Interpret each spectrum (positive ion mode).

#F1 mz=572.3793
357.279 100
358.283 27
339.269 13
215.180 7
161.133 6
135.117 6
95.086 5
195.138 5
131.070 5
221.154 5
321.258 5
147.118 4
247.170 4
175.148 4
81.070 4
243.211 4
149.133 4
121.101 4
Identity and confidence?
Ion formula C30H54NO9+; adduct and structure open. Much of the strong signal is not assigned to this ion. Retention 258 s.

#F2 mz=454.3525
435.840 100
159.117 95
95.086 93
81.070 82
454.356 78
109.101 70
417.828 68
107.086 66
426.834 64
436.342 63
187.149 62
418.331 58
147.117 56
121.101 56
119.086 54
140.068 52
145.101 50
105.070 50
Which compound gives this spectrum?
Tentative composition C26H48NO5+. Retention 259 s.
Assigned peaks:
81.070 = C6H9+
95.086 = C7H11+
105.070 = C8H9+
107.086 = C8H11+
109.101 = C8H13+
119.086 = C9H11+
121.101 = C9H13+
145.101 = C11H13+
147.117 = C11H15+
159.117 = C12H15+
187.149 = C14H19+
418.331 = C26H44NO3+
436.342 = C26H46NO4+
454.356 = precursor

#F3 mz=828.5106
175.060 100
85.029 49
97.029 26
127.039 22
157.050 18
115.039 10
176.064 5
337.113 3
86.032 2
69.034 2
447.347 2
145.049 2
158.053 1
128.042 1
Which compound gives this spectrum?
Ion C43H74NO14+, likely [M+NH4]+ of C43H70O14; structure open. Retention 262 s.
Assigned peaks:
85.029 = C4H5O2+
97.029 = C5H5O2+
115.039 = C5H7O3+
127.039 = C6H7O3+
157.050 = C7H9O4+
175.060 = C7H11O5+

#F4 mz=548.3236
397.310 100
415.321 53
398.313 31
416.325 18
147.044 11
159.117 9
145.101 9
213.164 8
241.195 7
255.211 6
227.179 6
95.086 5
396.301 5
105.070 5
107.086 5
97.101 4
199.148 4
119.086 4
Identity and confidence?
Ion C27H50NO8S+, likely [M+NH4]+ of C27H46O8S; structure open. Retention 264 s.

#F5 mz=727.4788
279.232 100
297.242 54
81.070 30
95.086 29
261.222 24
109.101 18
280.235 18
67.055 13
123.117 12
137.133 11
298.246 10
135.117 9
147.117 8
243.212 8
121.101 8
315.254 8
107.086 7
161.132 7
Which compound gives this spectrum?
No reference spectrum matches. Candidate ion formulas, none certain: C43H67O9+ 0.56. The first would be C43H66O9 as [M+H]+. Under C43H67O9+: fragments: 315.254 C18H35O4+, 297.242 C18H33O3+, 279.232 C18H31O2+, 261.222 C18H29O+, 243.212 C18H27+, 161.132 C12H17+, 147.117 C11H15+, 137.133 C10H17+, 135.117 C10H15+, 123.117 C9H15+, 121.101 C9H13+, 109.101 C8H13+, 107.086 C8H11+, 95.086 C7H11+, 81.070 C6H9+, 67.055 C5H7+. Retention 258 s.

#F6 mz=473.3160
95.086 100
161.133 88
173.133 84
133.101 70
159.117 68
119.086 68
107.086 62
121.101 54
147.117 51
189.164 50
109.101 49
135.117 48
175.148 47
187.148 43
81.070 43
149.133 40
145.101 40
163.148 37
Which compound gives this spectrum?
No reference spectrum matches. Candidate ion formulas, none certain: C31H41N2O2+ 0.53. The first would be C31H40N2O2 as [M+H]+. Under C31H41N2O2+: peaks explained: 189.164 C14H21+, 187.148 C14H19+, 175.148 C13H19+, 173.133 C13H17+, 163.148 C12H19+, 161.133 C12H17+, 159.117 C12H15+, 149.133 C11H17+, 147.117 C11H15+, 145.101 C11H13+, 135.117 C10H15+, 133.101 C10H13+, 121.101 C9H13+, 119.086 C9H11+, 109.101 C8H13+, 107.086 C8H11+, 95.086 C7H11+, 81.070 C6H9+. Retention 264 s.

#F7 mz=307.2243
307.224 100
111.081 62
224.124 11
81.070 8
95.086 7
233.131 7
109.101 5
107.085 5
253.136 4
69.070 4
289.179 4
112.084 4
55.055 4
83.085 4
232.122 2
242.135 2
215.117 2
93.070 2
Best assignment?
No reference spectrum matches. No confident formula. Small ions: 111.081 C7H11O+, 109.101 C8H13+, 107.085 C8H11+, 95.086 C7H11+, 83.085 C6H11+, 81.070 C6H9+, 69.070 C5H9+, 55.055 C4H7+. Retention 257 s.

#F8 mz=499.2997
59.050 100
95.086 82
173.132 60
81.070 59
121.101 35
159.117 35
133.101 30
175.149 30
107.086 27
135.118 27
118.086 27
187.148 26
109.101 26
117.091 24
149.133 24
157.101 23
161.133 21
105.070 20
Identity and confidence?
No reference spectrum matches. Candidate ion formulas, none certain: C29H43N2O3S+ 0.11. Small ions: 173.132 C13H17+, 161.133 C12H17+, 159.117 C12H15+, 157.101 C12H13+, 149.133 C11H17+, 135.118 C10H15+, 133.101 C10H13+, 121.101 C9H13+, 118.086 C5H12NO2+, 109.101 C8H13+, 107.086 C8H11+, 105.070 C8H9+, 95.086 C7H11+, 81.070 C6H9+, 59.050 C3H7O+. Retention 263 s.

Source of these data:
Organism or sample type: Mus musculus
Mass spectrometer: QExactive
Preparation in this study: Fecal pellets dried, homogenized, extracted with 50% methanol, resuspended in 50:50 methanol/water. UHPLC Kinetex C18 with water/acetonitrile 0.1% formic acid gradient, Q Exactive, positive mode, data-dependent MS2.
Run details: material: feces; time: 2 weeks; strain: DBA/2J
Project: Mouse Paroxetine administration
Keywords: fecal metabolome, paroxetine, mouse
Accession: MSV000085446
